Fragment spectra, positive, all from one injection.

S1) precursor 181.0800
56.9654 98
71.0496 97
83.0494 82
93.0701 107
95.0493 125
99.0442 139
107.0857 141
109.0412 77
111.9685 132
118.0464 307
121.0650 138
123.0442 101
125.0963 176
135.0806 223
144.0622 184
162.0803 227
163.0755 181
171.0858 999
Low-mass fragments fit 107.0857 C8H11+, 93.0701 C7H9+. Elutes at 1.0 min.

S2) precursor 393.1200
95.0857 138 C7H11+
97.0650 117 C6H9O+
99.0440 208 C5H7O2+
109.0649 154 C7H9O+
123.0806 175
125.0597 129 C7H9O2+
125.0962 235
135.0806 114
141.0910 156 C8H13O2+
149.0235 258 C8H5O3+
150.0266 136
151.0392 999 C8H7O3+
153.0545 134 C8H9O3+
153.0913 117 C9H13O2+
178.0626 480 C10H10O3+•
195.0652 135 C10H11O4+
196.0731 304 C10H12O4+•
197.0445 423 C9H9O5+
C19H21O9+; most likely C19H20O9 as [M+H]+. No structure assigned. Elutes at 2.8 min.

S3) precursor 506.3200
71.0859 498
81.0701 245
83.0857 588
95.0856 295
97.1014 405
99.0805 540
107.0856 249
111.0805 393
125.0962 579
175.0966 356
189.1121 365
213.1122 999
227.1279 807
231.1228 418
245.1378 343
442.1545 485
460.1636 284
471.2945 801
Low-mass fragments fit 107.0856 C8H11+, 99.0805 C6H11O+, 97.1014 C7H13+, 95.0856 C7H11+, 83.0857 C6H11+, 81.0701 C6H9+, 71.0859 C5H11+. Elutes at 5.2 min.

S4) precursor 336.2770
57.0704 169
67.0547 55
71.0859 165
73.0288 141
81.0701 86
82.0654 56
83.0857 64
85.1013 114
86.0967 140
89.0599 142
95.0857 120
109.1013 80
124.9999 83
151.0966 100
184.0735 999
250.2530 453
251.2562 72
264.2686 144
Low-mass fragments fit 109.1013 C8H13+, 95.0857 C7H11+, 89.0599 C4H9O2+, 86.0967 C5H12N+, 85.1013 C6H13+, 83.0857 C6H11+, 82.0654 C5H8N+, 81.0701 C6H9+, 73.0288 C3H5O2+, 71.0859 C5H11+, 67.0547 C5H7+, 57.0704 C4H9+. Elutes at 5.4 min.

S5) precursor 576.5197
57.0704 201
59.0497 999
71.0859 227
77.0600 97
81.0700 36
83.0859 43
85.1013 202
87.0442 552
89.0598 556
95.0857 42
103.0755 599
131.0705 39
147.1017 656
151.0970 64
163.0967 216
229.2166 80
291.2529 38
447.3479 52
Tentative formulas, best first: C33H70NO6+ (score 0.86, explains 97%). The first would be C33H66O6 as [M+NH4]+. Assuming C33H70NO6+: fragments: 229.2166 C14H29O2+, 163.0967 C7H15O4+, 151.0970 C6H15O4+, 147.1017 C7H15O3+, 103.0755 C5H11O2+, 95.0857 C7H11+, 87.0442 C4H7O2+, 85.1013 C6H13+, 83.0859 C6H11+, 77.0600 C3H9O2+, 71.0859 C5H11+, 59.0497 C3H7O+, 57.0704 C4H9+. Elutes at 5.9 min.

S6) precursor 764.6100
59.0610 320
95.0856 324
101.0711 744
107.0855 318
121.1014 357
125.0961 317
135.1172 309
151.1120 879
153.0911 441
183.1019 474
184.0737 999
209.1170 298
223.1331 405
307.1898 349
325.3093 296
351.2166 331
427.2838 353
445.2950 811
Low-mass fragments fit 151.1120 C10H15O+, 135.1172 C10H15+, 107.0855 C8H11+, 101.0711 C4H9N2O+, 95.0856 C7H11+, 59.0610 C2H7N2+. Elutes at 5.9 min.

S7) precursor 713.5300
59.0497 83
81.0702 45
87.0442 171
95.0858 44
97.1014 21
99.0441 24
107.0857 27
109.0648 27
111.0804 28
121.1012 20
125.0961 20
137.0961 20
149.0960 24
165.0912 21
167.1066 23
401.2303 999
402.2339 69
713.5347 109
Low-mass fragments fit 87.0442 C4H7O2+, 59.0497 C3H7O+. Tentative formulas, best first: C39H73N2O9+ (score 0.46, explains 94%). Elutes at 6.2 min.

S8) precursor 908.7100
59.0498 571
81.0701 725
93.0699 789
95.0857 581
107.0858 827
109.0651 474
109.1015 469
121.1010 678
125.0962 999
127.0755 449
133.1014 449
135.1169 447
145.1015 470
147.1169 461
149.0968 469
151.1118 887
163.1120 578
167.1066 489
Low-mass fragments fit 163.1120 C11H15O+, 149.0968 C10H13O+, 147.1169 C11H15+, 145.1015 C11H13+, 135.1169 C10H15+, 127.0755 C7H11O2+, 109.1015 C8H13+, 109.0651 C7H9O+, 107.0858 C8H11+, 95.0857 C7H11+, 93.0699 C7H9+, 81.0701 C6H9+, 59.0498 C3H7O+. Elutes at 6.3 min.

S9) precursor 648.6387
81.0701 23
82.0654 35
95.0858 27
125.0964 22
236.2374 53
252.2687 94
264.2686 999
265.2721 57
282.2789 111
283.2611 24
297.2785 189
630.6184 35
Tentative formulas, best first: C41H82N3O2+ (score 0.08, explains 91%). Elutes at 6.4 min.

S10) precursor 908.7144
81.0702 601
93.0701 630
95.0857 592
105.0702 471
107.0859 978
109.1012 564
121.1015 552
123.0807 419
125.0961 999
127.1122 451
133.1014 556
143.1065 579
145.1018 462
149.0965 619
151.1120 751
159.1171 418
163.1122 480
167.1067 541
Low-mass fragments fit 163.1122 C11H15O+, 159.1171 C12H15+, 151.1120 C10H15O+, 149.0965 C10H13O+, 145.1018 C11H13+, 127.1122 C8H15O+, 109.1012 C8H13+, 107.0859 C8H11+, 105.0702 C8H9+, 95.0857 C7H11+, 93.0701 C7H9+, 81.0702 C6H9+. Elutes at 6.6 min.

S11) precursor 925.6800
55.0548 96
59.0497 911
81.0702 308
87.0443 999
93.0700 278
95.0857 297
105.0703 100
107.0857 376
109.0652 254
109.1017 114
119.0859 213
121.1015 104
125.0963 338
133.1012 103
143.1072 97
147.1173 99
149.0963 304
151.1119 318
Low-mass fragments fit 151.1119 C10H15O+, 149.0963 C10H13O+, 147.1173 C11H15+, 143.1072 C8H15O2+, 119.0859 C9H11+, 109.1017 C8H13+, 109.0652 C7H9O+, 107.0857 C8H11+, 105.0703 C8H9+, 95.0857 C7H11+, 93.0700 C7H9+, 87.0443 C4H7O2+, 81.0702 C6H9+, 59.0497 C3H7O+, 55.0548 C4H7+. Elutes at 6.7 min.

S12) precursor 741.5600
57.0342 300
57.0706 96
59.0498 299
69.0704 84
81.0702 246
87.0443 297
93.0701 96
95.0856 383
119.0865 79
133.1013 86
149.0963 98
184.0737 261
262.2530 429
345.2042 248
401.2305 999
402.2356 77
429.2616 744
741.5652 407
Low-mass fragments fit 149.0963 C10H13O+, 119.0865 C9H11+, 95.0856 C7H11+, 93.0701 C7H9+, 87.0443 C4H7O2+, 81.0702 C6H9+, 69.0704 C5H9+, 59.0498 C3H7O+, 57.0706 C4H9+, 57.0342 C3H5O+. Elutes at 6.7 min.

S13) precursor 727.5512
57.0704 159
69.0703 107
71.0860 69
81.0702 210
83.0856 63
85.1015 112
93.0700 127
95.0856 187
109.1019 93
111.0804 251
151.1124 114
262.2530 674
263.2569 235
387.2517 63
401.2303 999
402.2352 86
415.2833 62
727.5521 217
Low-mass fragments fit 151.1124 C10H15O+, 109.1019 C8H13+, 95.0856 C7H11+, 93.0700 C7H9+, 85.1015 C6H13+, 83.0856 C6H11+, 81.0702 C6H9+, 71.0860 C5H11+, 69.0703 C5H9+, 57.0704 C4H9+. Elutes at 6.9 min.

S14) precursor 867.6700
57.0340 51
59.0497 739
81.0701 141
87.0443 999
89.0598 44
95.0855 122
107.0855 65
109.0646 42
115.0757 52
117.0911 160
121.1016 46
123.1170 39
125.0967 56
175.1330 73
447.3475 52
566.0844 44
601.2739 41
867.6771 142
Low-mass fragments fit 117.0911 C6H13O2+, 115.0757 C6H11O2+, 107.0855 C8H11+, 95.0855 C7H11+, 87.0443 C4H7O2+, 81.0701 C6H9+, 59.0497 C3H7O+, 57.0340 C3H5O+. Elutes at 7.2 min.

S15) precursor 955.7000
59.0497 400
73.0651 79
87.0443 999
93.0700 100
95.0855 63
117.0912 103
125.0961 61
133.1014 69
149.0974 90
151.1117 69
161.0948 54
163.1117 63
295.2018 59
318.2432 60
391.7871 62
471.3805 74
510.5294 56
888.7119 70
Low-mass fragments fit 117.0912 C6H13O2+, 95.0855 C7H11+, 93.0700 C7H9+, 87.0443 C4H7O2+, 73.0651 C4H9O+, 59.0497 C3H7O+. Elutes at 7.2 min.

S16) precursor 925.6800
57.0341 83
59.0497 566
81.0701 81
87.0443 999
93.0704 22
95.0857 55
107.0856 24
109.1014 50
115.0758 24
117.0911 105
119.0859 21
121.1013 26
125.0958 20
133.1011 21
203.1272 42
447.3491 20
Low-mass fragments fit 117.0911 C6H13O2+, 95.0857 C7H11+, 87.0443 C4H7O2+, 81.0701 C6H9+, 59.0497 C3H7O+, 57.0341 C3H5O+. Elutes at 7.6 min.

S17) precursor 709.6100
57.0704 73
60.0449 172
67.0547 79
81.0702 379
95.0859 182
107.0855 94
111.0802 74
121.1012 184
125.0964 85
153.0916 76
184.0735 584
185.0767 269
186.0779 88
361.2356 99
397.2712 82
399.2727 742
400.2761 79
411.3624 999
Low-mass fragments fit 153.0916 C9H13O2+, 107.0855 C8H11+, 95.0859 C7H11+, 81.0702 C6H9+, 67.0547 C5H7+, 60.0449 C2H6NO+, 57.0704 C4H9+. Elutes at 7.6 min.

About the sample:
Organism: Homo sapiens
Mass spectrometer: Q Exactive
Study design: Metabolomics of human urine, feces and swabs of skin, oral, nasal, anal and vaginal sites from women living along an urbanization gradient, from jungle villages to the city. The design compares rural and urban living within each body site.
Clinical group: healthy
Material: arm skin
Method: C18 positive ESI, Q Exactive
Extract: ethanol-water (9:1)
Dataset: Amerindians UrbanizationGradient
Tags: feces, urine, skin, urban
